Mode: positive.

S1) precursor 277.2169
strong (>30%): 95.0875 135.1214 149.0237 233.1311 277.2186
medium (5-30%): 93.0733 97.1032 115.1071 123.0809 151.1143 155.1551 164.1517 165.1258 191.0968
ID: Ion formula probably C18H29O2+. A better scan would help confirm this. Much of the strong signal is not assigned to this ion. It comes off at 6.2 min.

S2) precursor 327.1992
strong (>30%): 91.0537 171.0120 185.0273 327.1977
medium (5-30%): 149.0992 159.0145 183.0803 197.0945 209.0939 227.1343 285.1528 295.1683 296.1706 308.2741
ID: Losses from the precursor: C3H6 to 285.1528. It comes off at 6.2 min.

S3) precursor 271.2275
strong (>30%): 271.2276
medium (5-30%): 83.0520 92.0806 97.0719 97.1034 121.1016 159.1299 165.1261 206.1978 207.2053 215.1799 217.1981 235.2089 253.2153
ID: Ion formula probably C16H31O3+. It comes off at 6.0 min.

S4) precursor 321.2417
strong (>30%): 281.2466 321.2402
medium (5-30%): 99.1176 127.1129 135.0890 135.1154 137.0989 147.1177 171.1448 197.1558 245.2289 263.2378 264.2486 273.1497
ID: Ion formula probably C18H34NaO3+. This spectrum alone may not be enough to confirm it. It comes off at 6.2 min.
Peak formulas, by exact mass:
99.1176 C7H15+
127.1129 C8H15O+ (C10H19NaO2 lost)
137.0989 C9H13O+ (C9H21NaO2 lost)
147.1177 C11H15+ (C7H19NaO3 lost)
197.1558 C12H21O2+ (C6H13NaO lost)
245.2289 C18H29+ (H5NaO3 lost)
321.2402 C18H34NaO3+ precursor

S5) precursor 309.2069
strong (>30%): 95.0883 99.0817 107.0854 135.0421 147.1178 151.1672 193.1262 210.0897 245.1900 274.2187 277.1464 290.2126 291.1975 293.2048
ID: Ion formula probably C18H29O4+. Much of the strong signal is not assigned to this ion. It comes off at 6.0 min.

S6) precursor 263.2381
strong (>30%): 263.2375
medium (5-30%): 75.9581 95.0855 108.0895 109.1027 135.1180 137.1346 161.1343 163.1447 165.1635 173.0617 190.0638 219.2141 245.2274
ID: Ion formula C18H31O+; adduct and structure open. It comes off at 6.2 min.

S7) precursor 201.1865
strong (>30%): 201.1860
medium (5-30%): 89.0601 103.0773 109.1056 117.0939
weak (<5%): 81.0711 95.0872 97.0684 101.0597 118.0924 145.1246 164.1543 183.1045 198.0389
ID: Ion formula probably C12H25O2+. It comes off at 6.3 min.

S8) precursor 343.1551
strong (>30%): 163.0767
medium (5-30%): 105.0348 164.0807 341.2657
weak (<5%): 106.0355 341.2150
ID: [M+H]+ of C20H22O5; probably Di(propylene glycol) dibenzoate, CC(COCC(C)OC(=O)c1ccccc1)OC(=O)c1ccccc1 or a near isomer. It comes off at 6.4 min.
Chance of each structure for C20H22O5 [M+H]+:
Di(propylene glycol) dibenzoate, CC(COCC(C)OC(=O)c1ccccc1)OC(=O)c1ccccc1: 0.40
2-(2-benzoyloxypropoxy)propyl benzoate, CC(COC(=O)c1ccccc1)OCC(C)OC(=O)c1ccccc1: 0.11
3-(3-benzoyloxypropoxy)propyl benzoate, O=C(OCCCOCCCOC(=O)c1ccccc1)c1ccccc1: 0.10
2-(1-benzoyloxypropan-2-yloxy)propyl benzoate, CC(COC(=O)c1ccccc1)OC(C)COC(=O)c1ccccc1: 0.09
not listed: 0.30
Peak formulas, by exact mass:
105.0348 C7H5O+
163.0767 C10H11O2+ (C10H12O3 lost)

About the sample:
Organism or sample type: Homo sapiens
MS platform: maXis
Study design: Skin and body-site metabolomes of human volunteers (surfers) sampled at several body sites. Each volunteer was swabbed at up to nine body sites, allowing comparison of metabolite profiles between body sites.
Preparation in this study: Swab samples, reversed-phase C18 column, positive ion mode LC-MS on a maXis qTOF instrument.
Sample metadata: material: skin swab, foot; method: C18 column, positive mode, maXis
Title: Surferbiome Morocco
